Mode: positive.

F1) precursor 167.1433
81.0708:20[C6H9+ loss of C5H10O] 83.0863:20[C6H11+ loss of C5H8O] 84.9603:89 85.0654:40[C5H9O+ loss of C6H10] 93.0706:23[C7H9+ loss of C4H10O] 95.0863:17[C7H11+ loss of C4H8O] 102.9709:30 107.0860:43[C8H11+ loss of C3H8O] 109.1016:18[C8H13+ loss of C3H6O] 120.9812:19 121.1015:27[C9H13+ loss of C2H6O] 123.1171:51[C9H15+ loss of C2H4O] 149.1326:43[C11H17+ loss of H2O] 167.1431:100[C11H19O+ (precursor)]
Result: Composition C11H19O+; not identified further. It comes off at 4.1 min.
Candidates for C11H18O [M+H]+, with the chance of each: 2,6,6-Trimethyl-1-cyclohexene-1-acetaldehyde, CC1=C(CC=O)C(C)(C)CCC1: 24% | other: 76%

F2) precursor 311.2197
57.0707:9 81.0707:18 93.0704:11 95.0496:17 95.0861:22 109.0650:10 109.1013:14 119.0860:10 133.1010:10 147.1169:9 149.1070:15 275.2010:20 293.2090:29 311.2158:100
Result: Neutral losses: H2O to 293.2090. Fragments with one fitting formula: 109.1013 C8H13+, 109.0650 C7H9O+, 95.0861 C7H11+, 95.0496 C6H7O+, 93.0704 C7H9+, 81.0707 C6H9+. It comes off at 4.2 min.

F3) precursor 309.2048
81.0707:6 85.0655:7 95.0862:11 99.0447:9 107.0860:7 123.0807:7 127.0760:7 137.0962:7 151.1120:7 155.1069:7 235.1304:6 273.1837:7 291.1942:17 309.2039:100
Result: Neutral losses: H2O to 291.1942, 2 H2O to 273.1837. Fragments with one fitting formula: 155.1069 C9H15O2+, 151.1120 C10H15O+, 127.0760 C7H11O2+, 123.0807 C8H11O+, 107.0860 C8H11+, 99.0447 C5H7O2+, 95.0862 C7H11+, 85.0655 C5H9O+, 81.0707 C6H9+. It comes off at 4.2 min.

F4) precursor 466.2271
69.0343:100[C4H5O+] 73.0291:3 87.0447:23[C4H7O2+] 89.0604:4[C4H9O2+] 105.0551:4[C4H9O3+] 133.0855:2 155.0705:26[C8H11O3+] 173.0810:9[C8H13O4+] 191.0913:5[C8H15O5+] 197.9063:2 241.1085:3 259.1176:10 277.1278:3 309.0344:2
Result: [M+NH4]+ of C20H32O11; best candidate, uncertain: CC(O)CC(=O)OC(C)CC(=O)OC(C)CC(=O)OC(C)CC(=O)OC(C)CC(=O)O. Likely class: Carboxylic acids and derivatives. It comes off at 4.3 min.
Candidates for C20H32O11 [M+NH4]+, with the chance of each: CC(O)CC(=O)OC(C)CC(=O)OC(C)CC(=O)OC(C)CC(=O)OC(C)CC(=O)O: 68% | other: 32%

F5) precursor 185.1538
67.0549:31[C5H7+] 69.0706:73[C5H9+] 71.0499:37[C4H7O+] 81.0704:25[C6H9+] 83.0862:46[C6H11+] 84.9603:100 93.0705:32[C7H9+ loss of C4H12O2] 102.9709:28 107.0860:28[C8H11+ loss of C3H10O2] 109.1016:33[C8H13+ loss of C3H8O2] 121.1015:21[C9H13+ loss of C2H8O2] 143.9968:24 149.1326:28[C11H17+ loss of 2 H2O] 162.0074:58
Result: Likely formula C11H20O2 ([M+H]+, ion C11H21O2+). It comes off at 4.4 min.

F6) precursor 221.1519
81.0705:16[C6H9+] 90.9773:88 93.0705:16[C7H9+] 95.0498:30[C6H7O+] 95.0861:20[C7H11+] 107.0861:12[C8H11+] 119.0860:19[C9H11+] 121.1015:15[C9H13+] 123.0807:19[C8H11O+ loss of C4H11NaO] 153.0036:12 171.0140:40 203.1435:14 203.1803:14 221.1520:100[C12H22NaO2+ (precursor)]
Result: Likely formula C12H22O2 ([M+Na]+, ion C12H22NaO2+). Another ion of the same compound would help confirm this. It comes off at 4.4 min.

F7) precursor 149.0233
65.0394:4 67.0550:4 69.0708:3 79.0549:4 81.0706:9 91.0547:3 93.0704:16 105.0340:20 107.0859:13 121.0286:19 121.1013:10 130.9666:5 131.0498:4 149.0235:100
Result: Composition C8H5O3+; not identified further. It comes off at 4.5 min.

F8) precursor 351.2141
93.0316:5[C4H6NaO+] 125.0209:7[C4H6NaO3+] 193.1201:5[C10H18NaO2+] 195.0628:4[C8H12NaO4+] 223.0947:7[C10H16NaO4+] 235.0952:5[C11H16NaO4+] 237.1104:6[C11H18NaO4+] 249.1465:6[C13H22NaO3+] 251.1261:5[C12H20NaO4+] 263.1626:28[C14H24NaO3+ loss of C4H8O2] 277.1409:4 291.1579:9[C15H24NaO4+ loss of C3H8O] 333.2046:16[C18H30NaO4+ loss of H2O] 351.2145:100[C18H32NaO5+ (precursor)]
Result: Best ion formula, uncertain: C18H32NaO5+. It comes off at 4.5 min.

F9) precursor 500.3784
57.0343:7[C3H5O+] 59.0500:100[C3H7O+] 101.0967:2 115.0759:3 117.0914:30[C6H13O2+] 133.0862:2 175.1331:15[C9H19O3+] 233.1748:4
Result: [M+NH4]+ of C24H50O9, probably PPG (8), CC(O)COC(C)COC(C)COC(C)COC(C)COC(C)COC(C)COC(C)CO. Likely class: Organooxygen compounds. It comes off at 4.5 min.
Candidates for C24H50O9 [M+NH4]+, with the chance of each: PPG (8), CC(O)COC(C)COC(C)COC(C)COC(C)COC(C)COC(C)COC(C)CO: 72% | CC(O)COC(C)COC(C)COC(C)COCC(C)OCC(C)OCC(C)OCC(C)O: 6% | other: 22%

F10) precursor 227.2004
57.0707:77[C4H9+] 67.0550:28[C5H7+] 69.0706:29[C5H9+] 81.0706:38[C6H9+] 90.9772:100 93.0705:22[C7H9+] 95.0861:53[C7H11+] 107.0859:23[C8H11+] 109.1017:48[C8H13+] 121.1015:30[C9H13+] 127.1120:30[C8H15O+] 135.1170:22 209.1538:24 227.2008:43[C14H27O2+ (precursor)]
Result: Likely formula C14H26O2 ([M+H]+, ion C14H27O2+). Likely class: Fatty Acyls. It comes off at 4.5 min.

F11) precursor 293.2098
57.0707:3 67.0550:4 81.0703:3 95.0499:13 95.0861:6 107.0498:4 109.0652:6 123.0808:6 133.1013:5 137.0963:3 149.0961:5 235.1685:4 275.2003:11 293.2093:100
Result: Neutral losses: H2O to 275.2003. Fragments with one fitting formula: 137.0963 C9H13O+, 133.1013 C10H13+, 123.0808 C8H11O+, 109.0652 C7H9O+, 107.0498 C7H7O+, 95.0861 C7H11+, 81.0703 C6H9+, 67.0550 C5H7+, 57.0707 C4H9+. It comes off at 4.5 min.

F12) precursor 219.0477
53.0394:17[C4H5+] 77.0393:13[C6H5+ phenyl] 81.0342:2 81.0704:3 82.9456:5 95.0497:100[C6H7O+] 105.0452:7 121.1016:3 135.1167:4 141.0005:85[C6H5O2S+ from *S(=O)(=O)c1ccccc1] 149.1329:2 201.1278:2 219.0475:58[C12H11O2S+ (precursor)]
Result: [M+H]+ of C12H10O2S, probably Diphenylsulfone, O=S(=O)(c1ccccc1)c1ccccc1. Likely class: Benzene and substituted derivatives. It comes off at 4.6 min.
Candidates for C12H10O2S [M+H]+, with the chance of each: Diphenylsulfone, O=S(=O)(c1ccccc1)c1ccccc1: 89% | other: 11%

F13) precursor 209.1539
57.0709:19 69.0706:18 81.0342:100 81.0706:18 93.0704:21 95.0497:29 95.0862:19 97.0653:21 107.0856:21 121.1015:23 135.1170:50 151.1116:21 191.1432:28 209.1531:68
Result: Neutral losses: H2O to 191.1432. Fragments with one fitting formula: 135.1170 C10H15+, 121.1015 C9H13+, 107.0856 C8H11+, 97.0653 C6H9O+, 95.0862 C7H11+, 95.0497 C6H7O+, 93.0704 C7H9+, 81.0706 C6H9+, 81.0342 C5H5O+, 69.0706 C5H9+. It comes off at 4.6 min.

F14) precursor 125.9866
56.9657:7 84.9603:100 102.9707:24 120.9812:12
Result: Likely calcium adduct ion: CaC3H4NO2+. It comes off at 4.6 min.

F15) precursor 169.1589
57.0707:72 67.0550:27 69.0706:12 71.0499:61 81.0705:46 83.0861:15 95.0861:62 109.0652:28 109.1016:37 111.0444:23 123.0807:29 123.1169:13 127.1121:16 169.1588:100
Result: Neutral losses: C3H6 to 127.1121, C2H6O to 123.1169. Fragments with one fitting formula: 127.1121 C8H15O+, 123.1169 C9H15+, 109.1016 C8H13+, 95.0861 C7H11+, 83.0861 C6H11+, 81.0705 C6H9+, 71.0499 C4H7O+, 69.0706 C5H9+, 67.0550 C5H7+. It comes off at 4.7 min.

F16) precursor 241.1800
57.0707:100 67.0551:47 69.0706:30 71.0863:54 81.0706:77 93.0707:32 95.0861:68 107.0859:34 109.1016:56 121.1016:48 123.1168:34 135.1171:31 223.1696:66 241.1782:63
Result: Neutral losses: H2O to 223.1696. Fragments with one fitting formula: 135.1171 C10H15+, 123.1168 C9H15+, 121.1016 C9H13+, 109.1016 C8H13+, 107.0859 C8H11+, 95.0861 C7H11+, 93.0707 C7H9+, 81.0706 C6H9+, 71.0863 C5H11+, 69.0706 C5H9+. It comes off at 4.8 min.

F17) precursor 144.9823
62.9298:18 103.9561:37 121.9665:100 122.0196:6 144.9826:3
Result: Reads as inorganic or metal-containing ion. It comes off at 4.8 min.

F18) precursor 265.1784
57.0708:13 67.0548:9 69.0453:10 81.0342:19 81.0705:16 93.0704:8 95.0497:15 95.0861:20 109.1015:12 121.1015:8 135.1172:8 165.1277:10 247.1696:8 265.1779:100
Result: Neutral losses: H2O to 247.1696. Fragments with one fitting formula: 165.1277 C11H17O+, 135.1172 C10H15+, 121.1015 C9H13+, 109.1015 C8H13+, 95.0861 C7H11+, 95.0497 C6H7O+, 93.0704 C7H9+, 81.0705 C6H9+, 67.0548 C5H7+. It comes off at 4.8 min.

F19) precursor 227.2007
57.0707:17[C4H9+] 67.0550:11[C5H7+] 69.0706:15[C5H9+] 81.0706:23[C6H9+] 83.0862:14[C6H11+] 90.9772:100 93.0703:12[C7H9+] 95.0861:32[C7H11+] 97.1016:11[C7H13+] 107.0861:13[C8H11+] 109.1016:29[C8H13+] 121.1014:17[C9H13+] 135.1171:16 227.2006:28[C14H27O2+ (precursor)]
Result: Likely formula C14H26O2 ([M+H]+, ion C14H27O2+). It comes off at 4.8 min.

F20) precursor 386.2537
87.0447:42[C4H7O2+] 89.0604:3 121.0651:32[C8H9O+] 133.0858:4 163.0754:14[C10H11O2+] 177.1276:56[C12H17O+ from *Cc1cc(C)c(O)c(C(C)(C)C)c1] 207.1017:100[C12H15O3+] 219.1374:3 263.1644:22 313.1647:17[C16H25O6+ from *c1cc(CCC(=O)OCCOCCOCCO)cc(C)c1O]
Result: [M+NH4]+ of C20H32O6, probably Cc1cc(CCC(=O)OCCOCCOCCO)cc(C(C)(C)C)c1O. Likely class: Benzene and substituted derivatives. It comes off at 4.9 min.
Candidates for C20H32O6 [M+NH4]+, with the chance of each: Cc1cc(CCC(=O)OCCOCCOCCO)cc(C(C)(C)C)c1O: 80% | other: 20%

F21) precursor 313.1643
57.0708:2 87.0447:63[C4H7O2+] 89.0605:3 121.0651:100[C8H9O+] 207.1017:50[C12H15O3+] 313.1654:6[C16H25O6+ (precursor)]
Result: Likely formula C16H24O6 ([M+H]+, ion C16H25O6+). It comes off at 4.9 min.
Candidates for C16H24O6 [M+H]+, with the chance of each: COc1ccc(CCC(=O)OCCOCCOCCO)cc1 (in silico): 16% | other: 84%

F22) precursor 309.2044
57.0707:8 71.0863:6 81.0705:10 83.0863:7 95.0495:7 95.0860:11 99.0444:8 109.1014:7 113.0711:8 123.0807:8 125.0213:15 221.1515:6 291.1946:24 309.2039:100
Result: Neutral losses: H2O to 291.1946. Fragments with one fitting formula: 123.0807 C8H11O+, 109.1014 C8H13+, 99.0444 C5H7O2+, 95.0860 C7H11+, 95.0495 C6H7O+, 83.0863 C6H11+, 81.0705 C6H9+, 71.0863 C5H11+. It comes off at 4.9 min.

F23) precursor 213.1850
67.0551:19[C5H7+] 69.0706:20[C5H9+] 71.0498:19[C4H7O+] 81.0706:52[C6H9+] 88.0763:23 93.0705:17[C7H9+] 95.0861:78[C7H11+] 107.0859:20[C8H11+] 109.1017:25[C8H13+] 121.1014:28 135.1173:22[C10H15+ loss of C3H10O2] 172.1696:100 177.1641:22[C13H21+ loss of 2 H2O] 213.1847:53[C13H25O2+ (precursor)]
Result: Likely formula C13H24O2 ([M+H]+, ion C13H25O2+). It comes off at 5.1 min.

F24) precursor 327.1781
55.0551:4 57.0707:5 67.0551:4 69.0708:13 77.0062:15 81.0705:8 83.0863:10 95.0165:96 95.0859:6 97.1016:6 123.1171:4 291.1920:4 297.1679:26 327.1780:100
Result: Neutral losses: CH2O to 297.1679. Fragments with one fitting formula: 97.1016 C7H13+, 95.0859 C7H11+, 83.0863 C6H11+, 81.0705 C6H9+. It comes off at 5.1 min.

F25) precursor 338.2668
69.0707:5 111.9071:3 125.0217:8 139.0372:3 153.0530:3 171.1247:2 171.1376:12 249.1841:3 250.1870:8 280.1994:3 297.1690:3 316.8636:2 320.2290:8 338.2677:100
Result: Fragments with one fitting formula: 171.1247 C7H15N4O+, 69.0707 C5H9+. It comes off at 5.1 min.

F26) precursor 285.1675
69.0709:11[C5H9+] 81.0708:5[C6H9+] 83.0111:10[C2H4NaO2+] 83.0862:5[C6H11+] 123.1174:8[C9H15+] 143.1427:4[C9H19O+] 155.1437:7[C10H19O+] 255.1565:33 285.1675:100[C13H26NaO5+ (precursor)]
Result: Best ion formula, uncertain: C13H26NaO5+. It comes off at 5.2 min.

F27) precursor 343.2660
55.0551:8[C4H7+] 67.0551:16[C5H7+] 69.0706:17[C5H9+] 77.0061:15[C2H5OS+] 81.0705:30[C6H9+] 83.0862:14[C6H11+] 95.0165:100[C2H7O2S+] 95.0860:29[C7H11+] 97.1016:11[C7H13+] 109.1015:17[C8H13+] 123.1173:9[C9H15+] 283.1514:8 325.2560:48[C20H37OS+ loss of H2O] 343.2653:15[C20H39O2S+ (precursor)]
Result: Best ion formula, uncertain: C20H39O2S+. It comes off at 5.3 min.
Candidates for C20H38O2S [M+H]+, with the chance of each: CCCCCC=CCC=CCCCCCCCCS(=O)CCO (in silico): 16% | other: 84%

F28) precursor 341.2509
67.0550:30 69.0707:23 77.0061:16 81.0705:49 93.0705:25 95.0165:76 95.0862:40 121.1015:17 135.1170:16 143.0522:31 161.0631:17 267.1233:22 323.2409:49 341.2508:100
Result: Neutral losses: H2O to 323.2409. Tentative formulas, best first: C20H37O2S+ 0.73. If C20H37O2S+: fragments: 323.2409 C20H35OS+, 161.0631 C7H13O2S+, 143.0522 C7H11OS+, 135.1170 C10H15+, 121.1015 C9H13+, 95.0862 C7H11+, 95.0165 C2H7O2S+, 93.0705 C7H9+, 81.0705 C6H9+, 77.0061 C2H5OS+, 69.0707 C5H9+, 67.0550 C5H7+. It comes off at 5.3 min.

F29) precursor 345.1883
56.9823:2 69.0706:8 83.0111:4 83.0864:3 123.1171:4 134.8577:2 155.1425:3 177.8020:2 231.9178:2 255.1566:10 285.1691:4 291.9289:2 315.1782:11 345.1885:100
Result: Neutral losses: CH2O to 315.1782, C2H4O2 to 285.1691. Fragments with one fitting formula: 123.1171 C9H15+, 83.0864 C6H11+, 69.0706 C5H9+. It comes off at 5.4 min.

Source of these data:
Mass spectrometer: Q Exactive
Sample metadata: dose: 10 ug/ml
Dataset: samples run for paper
